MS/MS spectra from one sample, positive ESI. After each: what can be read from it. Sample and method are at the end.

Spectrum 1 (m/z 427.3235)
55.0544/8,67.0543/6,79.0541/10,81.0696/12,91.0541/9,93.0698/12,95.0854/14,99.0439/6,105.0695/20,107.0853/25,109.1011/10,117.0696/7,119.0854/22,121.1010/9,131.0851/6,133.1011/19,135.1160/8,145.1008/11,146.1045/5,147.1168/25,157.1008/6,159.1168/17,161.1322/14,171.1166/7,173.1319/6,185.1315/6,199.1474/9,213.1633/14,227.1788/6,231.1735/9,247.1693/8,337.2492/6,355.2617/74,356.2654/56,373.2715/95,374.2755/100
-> The ion is C24H44NO5+. Likely class: Steroids and steroid derivatives. The selected precursor is its M+1 isotope peak. Estimated probability 0.98. Retention 6.1 min.

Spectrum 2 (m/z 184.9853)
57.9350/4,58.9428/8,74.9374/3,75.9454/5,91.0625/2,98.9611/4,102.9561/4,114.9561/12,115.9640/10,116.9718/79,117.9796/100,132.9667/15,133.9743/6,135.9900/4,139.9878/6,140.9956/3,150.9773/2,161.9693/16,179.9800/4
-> Likely inorganic or metal-containing ion. Estimated probability 0.80. Retention 5.9 min.

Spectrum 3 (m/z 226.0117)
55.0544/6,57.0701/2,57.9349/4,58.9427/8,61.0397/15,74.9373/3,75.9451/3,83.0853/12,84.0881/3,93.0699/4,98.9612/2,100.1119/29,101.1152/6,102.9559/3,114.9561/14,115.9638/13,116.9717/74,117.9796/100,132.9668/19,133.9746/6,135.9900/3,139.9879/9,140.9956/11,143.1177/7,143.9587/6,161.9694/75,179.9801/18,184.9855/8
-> Likely inorganic or metal-containing ion. Estimated probability 0.80. Retention 6.1 min.

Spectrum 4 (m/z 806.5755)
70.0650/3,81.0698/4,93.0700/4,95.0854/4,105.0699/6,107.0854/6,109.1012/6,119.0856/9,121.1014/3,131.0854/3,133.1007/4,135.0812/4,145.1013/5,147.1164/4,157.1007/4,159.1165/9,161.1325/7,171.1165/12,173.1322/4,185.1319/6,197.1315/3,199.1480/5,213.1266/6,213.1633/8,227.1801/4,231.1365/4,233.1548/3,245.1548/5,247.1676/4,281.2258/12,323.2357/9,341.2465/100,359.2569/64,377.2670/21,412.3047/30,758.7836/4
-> Fragments with one fitting formula: 171.1165 C13H15+, 161.1325 C12H17+, 159.1165 C12H15+, 119.0856 C9H11+, 109.1012 C8H13+, 107.0854 C8H11+, 105.0699 C8H9+. Retention 5.8 min.

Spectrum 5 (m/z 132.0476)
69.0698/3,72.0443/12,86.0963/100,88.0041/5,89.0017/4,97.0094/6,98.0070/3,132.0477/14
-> Fragments with one fitting formula: 72.0443 C3H6NO+. Retention 5.9 min.

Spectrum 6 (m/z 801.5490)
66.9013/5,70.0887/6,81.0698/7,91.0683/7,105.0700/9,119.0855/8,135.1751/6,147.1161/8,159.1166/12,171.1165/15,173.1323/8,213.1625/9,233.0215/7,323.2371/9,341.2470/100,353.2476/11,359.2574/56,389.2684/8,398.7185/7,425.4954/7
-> Fragments with one fitting formula: 173.1323 C13H17+, 171.1165 C13H15+, 159.1166 C12H15+, 147.1161 C11H15+, 119.0855 C9H11+, 105.0700 C8H9+, 81.0698 C6H9+. Retention 5.8 min.

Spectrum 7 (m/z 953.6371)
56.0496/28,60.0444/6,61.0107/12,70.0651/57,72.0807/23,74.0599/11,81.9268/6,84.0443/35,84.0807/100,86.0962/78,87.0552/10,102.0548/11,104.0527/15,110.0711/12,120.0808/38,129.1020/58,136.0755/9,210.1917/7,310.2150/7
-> Fragments with one fitting formula: 136.0755 C8H10NO+, 129.1020 C6H13N2O+, 120.0808 C8H10N+, 110.0711 C5H8N3+, 102.0548 C4H8NO2+, 87.0552 C3H7N2O+, 86.0962 C5H12N+, 84.0807 C5H10N+, 84.0443 C4H6NO+, 74.0599 C3H8NO+, 72.0807 C4H10N+, 70.0651 C4H8N+, 60.0444 C2H6NO+, 56.0496 C3H6N+. Retention 5.8 min.

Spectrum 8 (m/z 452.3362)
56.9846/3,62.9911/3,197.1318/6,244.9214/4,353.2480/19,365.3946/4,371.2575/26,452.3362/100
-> Tentative composition C26H46NO5+. Likely class: Steroids and steroid derivatives. Estimated probability 0.81. Retention 6.0 min.
Structure candidates for C26H42O5 [M+NH4]+, most likely first: CCOC(=O)CCC(C)C1CCC2C3C(=O)CC4CC(O)CCC4(C)C3CC(O)C12C 0.27; none of these 0.73
Annotated peaks: 197.1318: C15H17+; 353.2480: C24H33O2+ loss of C2H13NO3; 371.2575: C24H35O3+ loss of C2H11NO2; 452.3362: precursor

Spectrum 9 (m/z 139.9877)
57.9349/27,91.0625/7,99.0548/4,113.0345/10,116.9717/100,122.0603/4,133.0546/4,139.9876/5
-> Likely inorganic or metal-containing ion. A better scan would help confirm this. Estimated probability 0.78. Retention 6.0 min.

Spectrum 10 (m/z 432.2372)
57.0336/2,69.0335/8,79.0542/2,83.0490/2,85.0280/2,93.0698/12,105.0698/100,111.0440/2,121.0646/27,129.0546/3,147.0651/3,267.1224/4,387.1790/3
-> Tentative composition C24H34NO6+. Estimated probability 0.85. Retention 6.0 min.
Annotated peaks: 69.0335: C4H5O+; 93.0698: C7H9+; 105.0698: C8H9+; 121.0646: C8H9O+

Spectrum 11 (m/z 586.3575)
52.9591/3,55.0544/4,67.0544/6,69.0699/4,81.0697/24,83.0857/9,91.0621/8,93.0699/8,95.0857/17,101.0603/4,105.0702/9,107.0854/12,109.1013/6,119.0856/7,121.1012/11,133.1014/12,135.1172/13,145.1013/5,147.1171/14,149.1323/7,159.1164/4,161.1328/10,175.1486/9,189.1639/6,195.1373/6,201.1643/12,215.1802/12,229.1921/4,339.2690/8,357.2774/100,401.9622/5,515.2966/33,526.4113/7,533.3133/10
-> [M+NH4]+ of C30H48O10; a weak lead is chenodeoxycholoyl-24-O-(beta-glucuronate), CC(CCC(=O)OC1OC(C(=O)O)C(O)C(O)C1O)C1CCC2C3C(O)CC4CC(O)CCC4(C)C3CCC12C or something close to it. Likely class: Steroids and steroid derivatives. Estimated probability 0.52. Retention 6.1 min.
Structure candidates for C30H48O10 [M+NH4]+, most likely first: chenodeoxycholoyl-24-O-(beta-glucuronate), CC(CCC(=O)OC1OC(C(=O)O)C(O)C(O)C1O)C1CCC2C3C(O)CC4CC(O)CCC4(C)C3CCC12C 0.22; hyodeoxycholate 6-O-(beta-glucuronate), CC(CCC(=O)O)C1CCC2C3CC(OC4OC(C(=O)O)C(O)C(O)C4O)C4CC(O)CCC4(C)C3CCC12C 0.13; hyodeoxycholoyl-24-O-(beta-glucuronate), CC(CCC(=O)OC1OC(C(=O)O)C(O)C(O)C1O)C1CCC2C3CC(O)C4CC(O)CCC4(C)C3CCC12C 0.08; deoxycholoyl-24-O-(beta-glucuronate), CC(CCC(=O)OC1OC(C(=O)O)C(O)C(O)C1O)C1CCC2C3CCC4CC(O)CCC4(C)C3CC(O)C12C 0.08; CC(CCC(=O)O)C1CCC2C3C(O)CC4CC(OC5OC(C(=O)O)C(O)C(O)C5O)CCC4(C)C3CCC12C 0.06; none of these 0.43
Annotated peaks: 55.0544: C4H7+; 67.0544: C5H7+; 81.0697: C6H9+; 83.0857: C6H11+; 93.0699: C7H9+; 95.0857: C7H11+; 105.0702: C8H9+; 107.0854: C8H11+; 109.1013: C8H13+; 119.0856: C9H11+; 121.1012: C9H13+; 133.1014: C10H13+; 135.1172: C10H15+; 145.1013: C11H13+; 147.1171: C11H15+; 149.1323: C11H17+; 159.1164: C12H15+; 161.1328: C12H17+; 175.1486: C13H19+; 189.1639: C14H21+; 195.1373: C12H19O2+; 201.1643: C15H21+; 357.2774: C24H37O2+

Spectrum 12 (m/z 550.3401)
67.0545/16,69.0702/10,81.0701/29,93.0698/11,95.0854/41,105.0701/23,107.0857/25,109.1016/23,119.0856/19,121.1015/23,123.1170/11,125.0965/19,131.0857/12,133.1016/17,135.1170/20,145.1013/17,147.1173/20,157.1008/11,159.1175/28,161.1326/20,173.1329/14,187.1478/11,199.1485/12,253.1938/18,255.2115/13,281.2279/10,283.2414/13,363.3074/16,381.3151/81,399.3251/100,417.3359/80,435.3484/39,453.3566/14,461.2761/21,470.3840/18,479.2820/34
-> The ion is C27H52NO8S+. Estimated probability 0.99. Retention 5.9 min.
Annotated peaks: 67.0545: C5H7+; 69.0702: C5H9+; 81.0701: C6H9+; 93.0698: C7H9+; 95.0854: C7H11+; 105.0701: C8H9+; 107.0857: C8H11+; 109.1016: C8H13+; 119.0856: C9H11+; 121.1015: C9H13+; 123.1170: C9H15+; 125.0965: C8H13O+; 131.0857: C10H11+; 133.1016: C10H13+; 135.1170: C10H15+; 145.1013: C11H13+; 147.1173: C11H15+; 157.1008: C12H13+; 159.1175: C12H15+; 161.1326: C12H17+; 173.1329: C13H17+; 187.1478: C14H19+; 199.1485: C15H19+; 253.1938: C19H25+; 283.2414: C21H31+; 363.3074: C24H43S+; 435.3484: C24H51O4S+; 453.3566: C27H49O5+ loss of H3NO3S; 470.3840: C27H52NO5+ loss of SO3; 479.2820: C27H43O5S+ loss of H9NO3

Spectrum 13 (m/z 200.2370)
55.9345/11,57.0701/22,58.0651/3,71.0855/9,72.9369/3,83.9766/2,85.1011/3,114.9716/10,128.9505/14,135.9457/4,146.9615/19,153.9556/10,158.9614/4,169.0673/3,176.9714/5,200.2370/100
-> The ion is C13H30N+. Retention 6.1 min.

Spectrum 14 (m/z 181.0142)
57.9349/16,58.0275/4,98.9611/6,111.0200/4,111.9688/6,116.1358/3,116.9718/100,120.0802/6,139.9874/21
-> Likely inorganic or metal-containing ion. Estimated probability 0.80. Retention 6.0 min.

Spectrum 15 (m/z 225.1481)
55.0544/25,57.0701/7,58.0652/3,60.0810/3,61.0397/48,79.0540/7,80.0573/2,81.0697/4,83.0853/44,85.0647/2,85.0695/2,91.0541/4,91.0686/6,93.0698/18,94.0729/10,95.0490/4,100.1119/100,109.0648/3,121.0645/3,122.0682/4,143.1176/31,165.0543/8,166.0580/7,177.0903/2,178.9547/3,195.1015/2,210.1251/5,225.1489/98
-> Tentative composition C13H21O3+. A better scan would help confirm this. Retention 6.1 min.

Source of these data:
Organism: Mus musculus
MS platform: Q Exactive
Preparation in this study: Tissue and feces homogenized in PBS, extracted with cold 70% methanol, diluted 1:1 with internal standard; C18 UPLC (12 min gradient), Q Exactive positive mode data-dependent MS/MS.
Material: duodenum
Extract: 70% methanol
Genotype: Baat knockout
Project: BAAT knockout mouse metabolome
